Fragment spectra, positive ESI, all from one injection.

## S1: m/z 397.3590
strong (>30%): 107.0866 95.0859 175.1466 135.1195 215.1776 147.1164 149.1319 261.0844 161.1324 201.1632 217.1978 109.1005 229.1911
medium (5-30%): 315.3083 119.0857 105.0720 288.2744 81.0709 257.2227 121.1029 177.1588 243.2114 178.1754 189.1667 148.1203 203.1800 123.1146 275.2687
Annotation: Best ion formula, uncertain: C27H45N2+. Observed at 401 s.

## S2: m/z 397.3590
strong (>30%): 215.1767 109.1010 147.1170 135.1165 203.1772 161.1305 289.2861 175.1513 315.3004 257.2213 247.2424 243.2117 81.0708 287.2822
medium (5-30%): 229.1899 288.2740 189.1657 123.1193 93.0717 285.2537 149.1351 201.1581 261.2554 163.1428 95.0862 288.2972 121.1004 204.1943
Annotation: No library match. Formula: undetermined. Observed at 399 s.

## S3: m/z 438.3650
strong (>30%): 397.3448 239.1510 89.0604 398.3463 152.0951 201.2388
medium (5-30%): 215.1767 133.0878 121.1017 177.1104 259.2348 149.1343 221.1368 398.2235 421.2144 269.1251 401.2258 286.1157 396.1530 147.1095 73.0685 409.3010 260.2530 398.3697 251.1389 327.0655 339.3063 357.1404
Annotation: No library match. Formula: undetermined. Observed at 413 s.

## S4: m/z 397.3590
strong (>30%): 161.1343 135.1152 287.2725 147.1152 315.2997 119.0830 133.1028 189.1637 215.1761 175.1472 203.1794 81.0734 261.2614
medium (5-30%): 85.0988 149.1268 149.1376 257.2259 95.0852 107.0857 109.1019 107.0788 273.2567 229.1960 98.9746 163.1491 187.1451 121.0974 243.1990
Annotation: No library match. Formula: undetermined. Observed at 400 s.

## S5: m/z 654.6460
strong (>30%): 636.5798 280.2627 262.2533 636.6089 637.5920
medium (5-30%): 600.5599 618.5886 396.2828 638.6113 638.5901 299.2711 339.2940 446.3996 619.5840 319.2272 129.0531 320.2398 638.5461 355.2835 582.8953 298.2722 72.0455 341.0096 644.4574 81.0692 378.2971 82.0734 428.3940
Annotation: Likely inorganic or metal-containing ion. A better scan would help confirm this. Observed at 414 s.

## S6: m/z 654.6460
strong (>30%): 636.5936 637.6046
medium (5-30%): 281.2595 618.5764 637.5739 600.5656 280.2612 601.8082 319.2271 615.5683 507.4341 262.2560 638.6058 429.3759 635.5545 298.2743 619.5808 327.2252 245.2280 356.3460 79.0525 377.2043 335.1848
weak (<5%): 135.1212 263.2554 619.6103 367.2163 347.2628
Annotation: Likely inorganic or metal-containing ion. A better scan would help confirm this. Observed at 412 s.

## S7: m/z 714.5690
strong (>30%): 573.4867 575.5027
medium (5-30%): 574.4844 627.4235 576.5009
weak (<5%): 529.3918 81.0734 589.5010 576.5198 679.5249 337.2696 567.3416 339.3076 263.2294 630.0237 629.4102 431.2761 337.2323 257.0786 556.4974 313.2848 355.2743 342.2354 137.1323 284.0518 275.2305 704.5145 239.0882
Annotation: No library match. Ranked ion formulas (unconfirmed): C44H76NO6+, score 0.72. If right, neutral C44H72O6, [M+NH4]+. If C44H76NO6+: fragment formulas: 589.5010 C41H65O2+, 576.5009 C36H66NO4+, 575.5027 C37H67O4+, 574.4844 C36H64NO4+, 573.4867 C37H65O4+, 529.3918 C33H53O5+. Observed at 399 s.

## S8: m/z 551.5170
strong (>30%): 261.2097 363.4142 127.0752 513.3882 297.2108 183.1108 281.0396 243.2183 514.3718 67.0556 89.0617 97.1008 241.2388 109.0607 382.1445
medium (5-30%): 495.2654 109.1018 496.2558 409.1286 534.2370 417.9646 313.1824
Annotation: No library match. Formula: undetermined. Observed at 411 s.

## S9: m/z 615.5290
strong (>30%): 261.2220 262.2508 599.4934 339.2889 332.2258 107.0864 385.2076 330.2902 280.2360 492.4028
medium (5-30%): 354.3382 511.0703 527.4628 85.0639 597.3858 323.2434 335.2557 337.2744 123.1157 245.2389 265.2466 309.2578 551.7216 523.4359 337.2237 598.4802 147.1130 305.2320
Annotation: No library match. Formula: undetermined. Observed at 399 s.

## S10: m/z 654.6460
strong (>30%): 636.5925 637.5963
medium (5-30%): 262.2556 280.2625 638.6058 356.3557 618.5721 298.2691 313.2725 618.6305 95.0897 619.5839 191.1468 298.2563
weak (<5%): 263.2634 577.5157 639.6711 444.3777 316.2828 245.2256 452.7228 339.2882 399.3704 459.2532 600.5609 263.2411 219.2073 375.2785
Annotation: Likely inorganic or metal-containing ion. A better scan would help confirm this. Observed at 411 s.

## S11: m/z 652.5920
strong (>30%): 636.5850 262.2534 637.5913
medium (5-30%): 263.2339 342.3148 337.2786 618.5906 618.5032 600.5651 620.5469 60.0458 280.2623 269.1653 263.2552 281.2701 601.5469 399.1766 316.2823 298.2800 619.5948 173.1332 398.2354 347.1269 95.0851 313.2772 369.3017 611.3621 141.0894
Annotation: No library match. Formula: undetermined. Observed at 407 s.

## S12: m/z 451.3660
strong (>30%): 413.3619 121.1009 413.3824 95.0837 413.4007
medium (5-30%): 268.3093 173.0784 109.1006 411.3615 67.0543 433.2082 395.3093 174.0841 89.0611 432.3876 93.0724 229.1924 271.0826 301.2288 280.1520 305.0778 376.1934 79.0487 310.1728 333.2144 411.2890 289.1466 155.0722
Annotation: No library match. Formula: undetermined. Observed at 398 s.

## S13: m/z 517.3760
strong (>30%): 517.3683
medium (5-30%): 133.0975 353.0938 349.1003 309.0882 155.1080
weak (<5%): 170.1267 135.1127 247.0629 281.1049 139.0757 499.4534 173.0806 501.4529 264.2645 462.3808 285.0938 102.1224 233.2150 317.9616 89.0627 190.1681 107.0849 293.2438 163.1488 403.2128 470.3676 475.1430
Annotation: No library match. Formula: undetermined. Observed at 397 s.

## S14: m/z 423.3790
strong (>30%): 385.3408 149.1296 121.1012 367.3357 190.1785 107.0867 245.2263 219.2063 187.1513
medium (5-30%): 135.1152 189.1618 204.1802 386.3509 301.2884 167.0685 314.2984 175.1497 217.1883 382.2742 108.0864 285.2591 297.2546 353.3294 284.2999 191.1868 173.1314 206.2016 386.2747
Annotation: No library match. Formula: undetermined. Observed at 406 s.

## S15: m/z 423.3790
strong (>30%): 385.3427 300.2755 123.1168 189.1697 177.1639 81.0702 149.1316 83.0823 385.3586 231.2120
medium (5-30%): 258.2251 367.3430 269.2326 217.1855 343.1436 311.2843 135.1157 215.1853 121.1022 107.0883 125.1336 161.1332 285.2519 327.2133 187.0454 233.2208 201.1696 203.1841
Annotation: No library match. Formula: undetermined. Observed at 404 s.

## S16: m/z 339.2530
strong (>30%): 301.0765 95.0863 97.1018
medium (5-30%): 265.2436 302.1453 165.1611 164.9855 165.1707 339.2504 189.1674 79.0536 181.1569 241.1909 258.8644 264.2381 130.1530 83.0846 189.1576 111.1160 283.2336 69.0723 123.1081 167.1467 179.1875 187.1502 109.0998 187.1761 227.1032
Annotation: Best ion formula, uncertain: C20H35O4+. Observed at 415 s.

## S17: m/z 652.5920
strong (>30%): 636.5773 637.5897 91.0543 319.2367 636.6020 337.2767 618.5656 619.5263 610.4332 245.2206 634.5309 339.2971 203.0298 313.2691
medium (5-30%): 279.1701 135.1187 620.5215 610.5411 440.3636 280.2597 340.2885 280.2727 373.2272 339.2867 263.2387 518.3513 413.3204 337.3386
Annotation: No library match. Formula: undetermined. Observed at 404 s.

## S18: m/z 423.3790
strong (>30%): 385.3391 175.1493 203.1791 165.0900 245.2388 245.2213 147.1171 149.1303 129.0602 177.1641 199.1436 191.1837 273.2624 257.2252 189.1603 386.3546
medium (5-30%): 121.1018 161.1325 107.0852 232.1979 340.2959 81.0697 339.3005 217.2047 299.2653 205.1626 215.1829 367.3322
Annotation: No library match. Formula: undetermined. Observed at 405 s.

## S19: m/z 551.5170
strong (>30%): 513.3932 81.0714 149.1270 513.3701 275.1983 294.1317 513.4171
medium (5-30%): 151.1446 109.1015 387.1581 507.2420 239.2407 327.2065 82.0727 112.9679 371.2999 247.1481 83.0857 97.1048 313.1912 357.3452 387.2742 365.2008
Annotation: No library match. Formula: undetermined. Observed at 413 s.

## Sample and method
Source given for the study: Lecanicillium psalliotae
MS platform: Xevo TQ MS
Sample: strain: H35
Study: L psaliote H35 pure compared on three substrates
